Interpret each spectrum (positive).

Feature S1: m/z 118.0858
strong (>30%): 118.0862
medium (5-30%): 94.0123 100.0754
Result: Composition C5H12NO2+; not identified further. RT = 9.3 min

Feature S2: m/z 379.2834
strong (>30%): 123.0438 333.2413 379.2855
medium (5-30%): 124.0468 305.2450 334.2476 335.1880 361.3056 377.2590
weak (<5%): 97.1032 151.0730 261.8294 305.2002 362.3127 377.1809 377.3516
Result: Composition C23H39O4+; not identified further. A better scan would help confirm this. (p = 0.91). RT = 9.2 min.
Assigned peaks: 379.2855: C23H39O4+ (precursor) | 333.2413: C21H33O3+ (C2H6O lost) | 123.0438: C7H7O2+

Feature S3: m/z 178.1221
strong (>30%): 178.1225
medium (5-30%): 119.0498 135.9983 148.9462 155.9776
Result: Ion formula probably C11H16NO+. RT = 9.4 min

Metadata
Sample origin: Mus musculus
Acquired on: maXis
Sample: health: autism spectrum disorder model
Study: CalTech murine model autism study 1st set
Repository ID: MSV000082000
